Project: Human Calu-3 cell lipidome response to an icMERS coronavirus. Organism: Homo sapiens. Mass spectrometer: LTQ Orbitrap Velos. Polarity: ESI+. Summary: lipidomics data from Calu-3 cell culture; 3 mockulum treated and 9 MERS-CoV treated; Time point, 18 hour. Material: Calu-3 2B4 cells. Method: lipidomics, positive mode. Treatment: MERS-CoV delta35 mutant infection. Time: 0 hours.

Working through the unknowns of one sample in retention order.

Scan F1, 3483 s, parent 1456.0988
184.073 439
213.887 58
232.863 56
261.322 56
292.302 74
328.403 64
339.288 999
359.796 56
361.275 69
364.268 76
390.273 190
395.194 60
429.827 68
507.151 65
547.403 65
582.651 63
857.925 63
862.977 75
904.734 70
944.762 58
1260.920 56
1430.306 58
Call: Probably PE O-36:3, C41H78NO7P, as [2M+H]+. This ion alone may not settle the call.
Peak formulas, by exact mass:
  944.762 C54H107NO9P+
  364.268 C18H38NO6+
  339.288 C21H39O3+
  184.073 C5H15NO4P+

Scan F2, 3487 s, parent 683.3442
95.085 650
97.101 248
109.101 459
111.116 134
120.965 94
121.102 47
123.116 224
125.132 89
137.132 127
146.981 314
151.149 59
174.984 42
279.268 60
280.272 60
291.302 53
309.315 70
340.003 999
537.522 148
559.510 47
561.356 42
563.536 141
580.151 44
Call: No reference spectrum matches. Formula: undetermined. Small ions: 137.132 C10H17+, 125.132 C9H17+, 123.116 C9H15+, 111.116 C8H15+, 109.101 C8H13+, 97.101 C7H13+, 95.085 C7H11+.

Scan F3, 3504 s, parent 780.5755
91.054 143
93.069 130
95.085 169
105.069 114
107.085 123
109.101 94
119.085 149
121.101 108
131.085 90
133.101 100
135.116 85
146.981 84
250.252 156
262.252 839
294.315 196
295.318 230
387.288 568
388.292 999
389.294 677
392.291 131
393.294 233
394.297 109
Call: Best ion formula, uncertain: C45H81NO7P+. The selected precursor is its M+2 isotope peak.

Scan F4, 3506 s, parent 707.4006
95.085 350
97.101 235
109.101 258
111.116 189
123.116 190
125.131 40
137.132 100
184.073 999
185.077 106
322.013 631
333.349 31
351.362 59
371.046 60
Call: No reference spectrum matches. Formula: undetermined. Small ions: 137.132 C10H17+, 123.116 C9H15+, 111.116 C8H15+, 109.101 C8H13+, 97.101 C7H13+, 95.085 C7H11+.

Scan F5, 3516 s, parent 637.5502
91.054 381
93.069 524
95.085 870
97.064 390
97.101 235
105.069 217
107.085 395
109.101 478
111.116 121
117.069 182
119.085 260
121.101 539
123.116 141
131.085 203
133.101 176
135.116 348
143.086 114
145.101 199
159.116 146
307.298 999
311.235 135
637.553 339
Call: Best ion formula, uncertain: C43H73O3+.
Peak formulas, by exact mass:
  637.553 C43H73O3+ precursor
  311.235 C22H31O+
  307.298 C21H39O+
  159.116 C12H15+
  145.101 C11H13+
  143.086 C11H11+
  135.116 C10H15+
  133.101 C10H13+
  131.085 C10H11+
  123.116 C9H15+
  121.101 C9H13+
  119.085 C9H11+
  117.069 C9H9+
  111.116 C8H15+
  109.101 C8H13+
  107.085 C8H11+
  105.069 C8H9+
  97.101 C7H13+
  97.064 C6H9O+
  95.085 C7H11+
  93.069 C7H9+
  91.054 C7H7+

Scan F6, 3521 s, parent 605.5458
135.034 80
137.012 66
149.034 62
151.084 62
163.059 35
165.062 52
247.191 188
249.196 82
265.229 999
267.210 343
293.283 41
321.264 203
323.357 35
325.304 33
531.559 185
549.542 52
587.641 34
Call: Ion formula C39H73O4+; adduct and structure open. This scan alone may not settle the call.

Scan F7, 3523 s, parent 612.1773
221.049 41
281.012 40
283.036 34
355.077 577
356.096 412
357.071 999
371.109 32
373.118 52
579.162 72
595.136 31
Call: Reads as siloxane background ion. This scan alone may not settle the call.

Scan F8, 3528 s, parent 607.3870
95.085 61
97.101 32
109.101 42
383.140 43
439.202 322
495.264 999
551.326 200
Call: Likely formula C38H55O4P ([M+H]+, ion C38H56O4P+).
Ranked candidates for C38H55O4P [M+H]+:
  0.15 CC(C)(C)c1ccc(OP(=O)(Oc2ccc(C(C)(C)C)cc2C(C)(C)C)Oc2ccc(C(C)(C)C)cc2C(C)(C)C)cc1 (in silico)
  0.06 (2-tert-butylphenyl) bis(2,4-ditert-butylphenyl) phosphate, CC(C)(C)c1ccc(OP(=O)(Oc2ccccc2C(C)(C)C)Oc2ccc(C(C)(C)C)cc2C(C)(C)C)c(C(C)(C)C)c1
  0.79 not listed
Peak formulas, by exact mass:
  551.326 C34H48O4P+ (C4H8 lost)
  495.264 C30H40O4P+
  439.202 C26H32O4P+
  383.140 C22H24O4P+
  109.101 C8H13+
  95.085 C7H11+

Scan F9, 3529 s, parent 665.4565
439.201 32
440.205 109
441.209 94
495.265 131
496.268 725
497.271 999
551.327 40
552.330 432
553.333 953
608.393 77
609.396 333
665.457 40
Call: Best ion formula, uncertain: C42H64O4P+. The selected precursor is its M+2 isotope peak.

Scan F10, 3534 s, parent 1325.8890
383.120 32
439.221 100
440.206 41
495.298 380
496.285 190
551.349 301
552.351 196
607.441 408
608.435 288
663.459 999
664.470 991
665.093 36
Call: Best ion formula, uncertain: C84H127O8P2+. This ion alone may not settle the call. Some main peaks are unassigned, so the spectrum may be mixed.

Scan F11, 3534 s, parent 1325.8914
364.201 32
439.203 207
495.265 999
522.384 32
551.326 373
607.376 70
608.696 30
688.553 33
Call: Likely Tris(2,4-di-tert-butylphenyl)phosphate, CC(C)(C)c1ccc(OP(=O)(Oc2ccc(C(C)(C)C)cc2C(C)(C)C)Oc2ccc(C(C)(C)C)cc2C(C)(C)C)c(C(C)(C)C)c1 (C42H63O4P, [2M+H]+). This ion alone may not settle the call.

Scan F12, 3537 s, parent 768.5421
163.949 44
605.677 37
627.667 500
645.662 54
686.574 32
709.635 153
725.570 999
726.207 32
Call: Ion formula C41H80NNaO8P+; adduct and structure open. This scan alone may not settle the call.

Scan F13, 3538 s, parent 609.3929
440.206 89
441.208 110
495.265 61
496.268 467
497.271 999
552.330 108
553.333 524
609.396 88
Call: Best ion formula, uncertain: C38H56O4P+. The selected precursor is its M+2 isotope peak.

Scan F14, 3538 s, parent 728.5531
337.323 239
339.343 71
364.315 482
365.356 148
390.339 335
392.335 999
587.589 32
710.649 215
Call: Best ion formula, uncertain: C41H79NO7P+. This scan alone may not settle the call.

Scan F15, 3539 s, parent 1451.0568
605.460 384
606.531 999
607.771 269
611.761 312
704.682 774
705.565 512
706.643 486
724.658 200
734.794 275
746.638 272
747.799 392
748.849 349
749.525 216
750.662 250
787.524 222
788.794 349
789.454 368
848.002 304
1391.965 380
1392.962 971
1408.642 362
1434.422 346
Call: Best ion formula, uncertain: C79H154NO17P2+. Some main peaks are unassigned, so the spectrum may be mixed.

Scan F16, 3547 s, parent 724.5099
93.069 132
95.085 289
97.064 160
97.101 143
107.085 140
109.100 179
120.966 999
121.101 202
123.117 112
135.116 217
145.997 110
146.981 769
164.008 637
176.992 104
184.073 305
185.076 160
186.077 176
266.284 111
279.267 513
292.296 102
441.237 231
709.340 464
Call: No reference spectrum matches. Formula: undetermined. Small ions: 135.116 C10H15+, 123.117 C9H15+, 121.101 C9H13+, 109.100 C8H13+, 107.085 C8H11+, 97.101 C7H13+, 95.085 C7H11+, 93.069 C7H9+.

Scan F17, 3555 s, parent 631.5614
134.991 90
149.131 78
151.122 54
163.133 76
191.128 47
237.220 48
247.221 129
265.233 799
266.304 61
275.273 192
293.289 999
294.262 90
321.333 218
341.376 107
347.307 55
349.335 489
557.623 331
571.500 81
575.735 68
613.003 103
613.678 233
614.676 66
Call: Best ion formula, uncertain: C41H75O4+.

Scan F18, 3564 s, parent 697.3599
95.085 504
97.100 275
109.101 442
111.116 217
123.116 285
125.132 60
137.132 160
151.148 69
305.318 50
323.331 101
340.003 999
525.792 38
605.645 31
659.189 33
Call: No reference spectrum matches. Formula: undetermined. Small ions: 151.148 C11H19+, 137.132 C10H17+, 125.132 C9H17+, 123.116 C9H15+, 111.116 C8H15+, 109.101 C8H13+, 97.100 C7H13+, 95.085 C7H11+.

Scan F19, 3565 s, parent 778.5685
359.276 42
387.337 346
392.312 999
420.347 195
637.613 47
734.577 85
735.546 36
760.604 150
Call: Ion formula C45H81NO7P+; adduct and structure open. This scan alone may not settle the call.

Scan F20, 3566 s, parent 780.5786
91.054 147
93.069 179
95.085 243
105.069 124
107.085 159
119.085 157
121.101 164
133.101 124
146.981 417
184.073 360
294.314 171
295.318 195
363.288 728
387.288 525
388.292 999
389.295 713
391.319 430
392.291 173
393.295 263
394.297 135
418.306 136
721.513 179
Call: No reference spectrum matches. Formula: undetermined. Small ions: 133.101 C10H13+, 121.101 C9H13+, 119.085 C9H11+, 107.085 C8H11+, 105.069 C8H9+, 95.085 C7H11+, 93.069 C7H9+, 91.054 C7H7+.

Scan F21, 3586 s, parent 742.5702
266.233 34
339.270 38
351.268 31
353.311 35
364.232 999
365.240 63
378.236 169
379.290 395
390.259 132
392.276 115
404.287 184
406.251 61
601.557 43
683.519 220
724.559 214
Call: Ion formula C42H81NO7P+; adduct and structure open. This scan alone may not settle the call.

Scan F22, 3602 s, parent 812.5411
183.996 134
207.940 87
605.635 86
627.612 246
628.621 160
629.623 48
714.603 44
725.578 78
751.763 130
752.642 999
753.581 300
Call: Best ion formula, uncertain: C44H79NO10P+. This scan alone may not settle the call. Some main peaks are unassigned, so the spectrum may be mixed.
